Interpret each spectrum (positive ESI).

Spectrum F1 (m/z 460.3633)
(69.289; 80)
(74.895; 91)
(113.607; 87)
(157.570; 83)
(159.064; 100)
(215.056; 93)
The ion is C25H50NO6+. A better scan would help confirm this. Much of the strong signal is not assigned to this ion. Eluted at 12.0 min. CE 30.

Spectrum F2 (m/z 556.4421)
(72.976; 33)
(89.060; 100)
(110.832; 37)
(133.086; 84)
Best ion formula, uncertain: C28H62NO9+. (p = 0.64). Eluted at 12.0 min. CE 30.
Peaks:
- 89.060 C4H9O2+
- 133.086 C6H13O3+
Ranked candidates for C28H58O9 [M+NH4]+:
- 41% Octaethylene glycol monododecyl ether, CCCCCCCCCCCCOCCOCCOCCOCCOCCOCCOCCOCCO
- 59% other

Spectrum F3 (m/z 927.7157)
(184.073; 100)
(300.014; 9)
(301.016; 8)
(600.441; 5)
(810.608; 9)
Probably PC 44:4;O, C52H96NO9P, as [M+NH4]+. A better scan would help confirm this. (p = 0.70). Eluted at 12.1 min. CE 30.
Peaks:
- 184.073 C5H15NO4P+

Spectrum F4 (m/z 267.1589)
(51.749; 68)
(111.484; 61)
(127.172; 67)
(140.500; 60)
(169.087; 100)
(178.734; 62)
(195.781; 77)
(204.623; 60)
The ion is C15H23O4+. A better scan would help confirm this. Much of the strong signal is not assigned to this ion. Eluted at 12.1 min. CE 30.

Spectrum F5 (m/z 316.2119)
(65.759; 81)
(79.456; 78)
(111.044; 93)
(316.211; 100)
The ion is C16H30NO5+. A better scan would help confirm this. Eluted at 12.0 min. CE 30.

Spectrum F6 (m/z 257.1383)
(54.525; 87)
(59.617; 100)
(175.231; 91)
Best ion formula, uncertain: C13H21O5+. This ion alone may not settle the call. The spectrum may be mixed. Eluted at 12.1 min. CE 30.

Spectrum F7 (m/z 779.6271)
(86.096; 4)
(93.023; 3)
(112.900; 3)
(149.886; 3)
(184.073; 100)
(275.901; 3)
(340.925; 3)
Likely formula C42H84NO8P ([M+NH4]+, ion C42H88N2O8P+). (p = 0.78). Eluted at 12.0 min. CE 30.
Peaks:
- 86.096 C5H12N+
- 184.073 C5H15NO4P+

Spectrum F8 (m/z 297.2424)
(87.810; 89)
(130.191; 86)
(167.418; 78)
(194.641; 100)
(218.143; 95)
Best ion formula, uncertain: C18H33O3+. A better scan would help confirm this. Much of the strong signal is not assigned to this ion. The spectrum may be mixed. Eluted at 12.1 min. CE 30.

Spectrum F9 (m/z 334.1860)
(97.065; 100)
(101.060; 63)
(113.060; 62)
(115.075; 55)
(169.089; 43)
Best ion formula, uncertain: C15H28NO7+. (p = 0.72). Eluted at 12.1 min. CE 30.
Peaks:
- 97.065 C6H9O+
- 101.060 C5H9O2+
- 113.060 C6H9O2+
- 115.075 C6H11O2+
- 169.089 C12H11N+•

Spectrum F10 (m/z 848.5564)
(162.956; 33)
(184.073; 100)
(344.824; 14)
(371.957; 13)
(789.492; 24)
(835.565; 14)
Probably PC 38:4, C46H84NO8P, as [M+K]+. This ion alone may not settle the call. (p = 0.89). Eluted at 12.1 min. CE 30.
Peaks:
- 162.956 C2H5KO4P+

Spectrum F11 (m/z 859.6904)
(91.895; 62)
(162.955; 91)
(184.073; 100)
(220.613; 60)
Best ion formula, uncertain: C48H96N2O8P+. A better scan would help confirm this. Eluted at 12.1 min. CE 30.

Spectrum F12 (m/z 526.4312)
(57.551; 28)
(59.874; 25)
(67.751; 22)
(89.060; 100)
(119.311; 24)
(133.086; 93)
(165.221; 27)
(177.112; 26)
Likely formula C27H56O8 ([M+NH4]+, ion C27H60NO8+). Likely class: Organooxygen compounds. (p = 0.96). Eluted at 12.1 min. CE 30.
Ranked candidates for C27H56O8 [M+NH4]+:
- 19% CCCCCCCCCCCCCOCCOCCOCCOCCOCCOCCOCCO
- 10% CCCCCCCCCCCC(C)OCCOCCOCCOCCOCCOCCOCCO (in silico)
- 71% other

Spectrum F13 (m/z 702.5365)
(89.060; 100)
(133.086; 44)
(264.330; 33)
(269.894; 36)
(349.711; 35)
Best ion formula, uncertain: C35H76NO12+. A better scan would help confirm this. (p = 0.70). Eluted at 12.1 min. CE 30.
Peaks:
- 89.060 C4H9O2+
- 133.086 C6H13O3+

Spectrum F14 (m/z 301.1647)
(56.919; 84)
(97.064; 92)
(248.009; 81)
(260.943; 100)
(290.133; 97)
Best ion formula, uncertain: C15H25O6+. This ion alone may not settle the call. Much of the strong signal is not assigned to this ion. Eluted at 12.1 min. CE 30.

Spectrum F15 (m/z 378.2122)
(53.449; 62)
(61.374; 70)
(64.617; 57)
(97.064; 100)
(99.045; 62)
Best ion formula, uncertain: C17H32NO8+. A better scan would help confirm this. Much of the strong signal is not assigned to this ion. Eluted at 12.1 min. CE 30.

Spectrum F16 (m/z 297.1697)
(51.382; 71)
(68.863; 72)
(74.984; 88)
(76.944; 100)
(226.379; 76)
The ion is C16H25O5+. This ion alone may not settle the call. Much of the strong signal is not assigned to this ion. The spectrum may be mixed. Eluted at 12.0 min. CE 30.

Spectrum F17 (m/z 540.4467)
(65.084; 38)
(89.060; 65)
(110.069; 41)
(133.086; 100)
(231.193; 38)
Best ion formula, uncertain: C28H62NO8+. (p = 0.62). Eluted at 12.0 min. CE 30.
Ranked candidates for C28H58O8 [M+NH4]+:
- 28% CCCCCCCCCCCCCCOCCOCCOCCOCCOCCOCCOCCO
- 72% other

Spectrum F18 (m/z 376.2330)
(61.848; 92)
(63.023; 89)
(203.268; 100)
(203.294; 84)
Best ion formula, uncertain: C18H34NO7+. A better scan would help confirm this. Much of the strong signal is not assigned to this ion. Eluted at 12.0 min. CE 30.

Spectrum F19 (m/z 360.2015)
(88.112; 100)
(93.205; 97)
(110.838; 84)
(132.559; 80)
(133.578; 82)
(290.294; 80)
Best ion formula, uncertain: C17H30NO7+. This ion alone may not settle the call. Much of the strong signal is not assigned to this ion. The spectrum may be mixed. Eluted at 12.1 min. CE 30.

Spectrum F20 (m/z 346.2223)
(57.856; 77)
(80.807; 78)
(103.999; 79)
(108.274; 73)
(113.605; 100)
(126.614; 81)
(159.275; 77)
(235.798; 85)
Best ion formula, uncertain: C17H32NO6+. A better scan would help confirm this. Much of the strong signal is not assigned to this ion. Eluted at 12.1 min. CE 30.

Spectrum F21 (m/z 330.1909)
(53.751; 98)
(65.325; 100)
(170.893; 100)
Best ion formula, uncertain: C16H28NO6+. A better scan would help confirm this. Much of the strong signal is not assigned to this ion. The spectrum may be mixed. Eluted at 12.1 min. CE 30.

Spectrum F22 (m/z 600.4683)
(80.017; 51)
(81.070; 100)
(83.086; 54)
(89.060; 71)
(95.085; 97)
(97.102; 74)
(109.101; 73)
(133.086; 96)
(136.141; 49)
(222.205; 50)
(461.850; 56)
Likely Polidocanol, CCCCCCCCCCCCOCCOCCOCCOCCOCCOCCOCCOCCOCCO or a close isomer (C30H62O10, [M+NH4]+). (p = 0.77). Eluted at 12.0 min. CE 30.
Peaks:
- 81.070 C6H9+
- 83.086 C6H11+
- 89.060 C4H9O2+
- 95.085 C7H11+
- 97.102 C7H13+
- 109.101 C8H13+
- 133.086 C6H13O3+
Ranked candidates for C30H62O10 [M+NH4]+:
- 47% Polidocanol, CCCCCCCCCCCCOCCOCCOCCOCCOCCOCCOCCOCCOCCO
- 53% other

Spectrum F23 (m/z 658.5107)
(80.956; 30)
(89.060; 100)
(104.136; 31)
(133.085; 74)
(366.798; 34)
Likely formula C33H68O11 ([M+NH4]+, ion C33H72NO11+). Likely class: Organooxygen compounds. A better scan would help confirm this. (p = 0.78). Eluted at 12.1 min. CE 30.
Peaks:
- 89.060 C4H9O2+
- 133.085 C6H13O3+
Ranked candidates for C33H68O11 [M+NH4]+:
- 18% C13-Alcohol-10-ethoxylate, CCCCCCCCCCCCCOCCOCCOCCOCCOCCOCCOCCOCCOCCOCCO
- 82% other

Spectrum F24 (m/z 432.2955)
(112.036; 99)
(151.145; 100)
Best ion formula, uncertain: C22H42NO7+. A better scan would help confirm this. Much of the strong signal is not assigned to this ion. The spectrum may be mixed. Eluted at 12.1 min. CE 30.

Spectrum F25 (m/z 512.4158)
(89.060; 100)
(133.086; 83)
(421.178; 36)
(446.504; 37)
Likely formula C26H54O8 ([M+NH4]+, ion C26H58NO8+). (p = 0.72). Eluted at 12.0 min. CE 30.
Peaks:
- 89.060 C4H9O2+
- 133.086 C6H13O3+
Ranked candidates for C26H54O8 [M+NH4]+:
- 26% Dodecylheptaglycol, CCCCCCCCCCCCOCCOCCOCCOCCOCCOCCOCCO
- 12% CCCCCCOCCOCCOCCOCCOCCOCCOCCOCCCCCC
- 9% CCCCCCCOCCOCCOCCOCCOCCOCCOCCOCCCCC
- 53% other

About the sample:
Mass spectrometer: Thermo Orbitrap ID-X Tribrid
Sample: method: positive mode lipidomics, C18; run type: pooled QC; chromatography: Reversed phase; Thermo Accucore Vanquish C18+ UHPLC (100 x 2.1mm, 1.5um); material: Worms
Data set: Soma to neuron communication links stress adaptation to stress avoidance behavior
